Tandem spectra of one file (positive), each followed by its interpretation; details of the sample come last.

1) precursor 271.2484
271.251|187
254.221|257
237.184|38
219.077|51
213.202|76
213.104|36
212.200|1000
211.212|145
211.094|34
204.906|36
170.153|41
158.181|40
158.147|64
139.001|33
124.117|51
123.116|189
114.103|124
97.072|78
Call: Precursor loses NH3 to 254.221. Ion C14H31N4O+, likely [M+H]+ of C14H30N4O; structure open. Estimated probability 0.86. RT = 4.0 min.
Structure candidates for C14H30N4O [M+H]+, most likely first: CC(C)CCCCCC(=O)NCCCCNC(=N)N (in silico) 11% | CCCCCCCCC(=O)NCCCCNC(=N)N (in silico) 3% | CCC(C)CCCCC(=O)NCCCCNC(=N)N (in silico) 3% | not listed 83%

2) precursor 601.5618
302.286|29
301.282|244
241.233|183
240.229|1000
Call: Tentative composition C34H73N4O4+. Estimated probability 0.87. RT = 5.0 min.
Structure candidates for C17H36N2O2 [2M+H]+, most likely first: lauramidopropyl dimethylamine oxide, CCCCCCCCCCCC(=O)NCCC[N+](C)(C)[O-] 30% | not listed 70%

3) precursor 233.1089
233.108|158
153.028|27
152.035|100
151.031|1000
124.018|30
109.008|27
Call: Tentative composition C13H17N2S+. A better scan would help confirm this. RT = 4.2 min

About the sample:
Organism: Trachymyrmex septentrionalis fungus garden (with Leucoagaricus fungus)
Mass spectrometer: maXis
Latitude and longitude as deposited: 34.39 N, 79.00 W
Setting: North Carolina (colony collection site)
Method: UPLC C18 reversed phase, maXis Q-TOF, ESI positive
Material: fungus garden
Health: healthy
Extract: dichloromethane-methanol 2:1
Project: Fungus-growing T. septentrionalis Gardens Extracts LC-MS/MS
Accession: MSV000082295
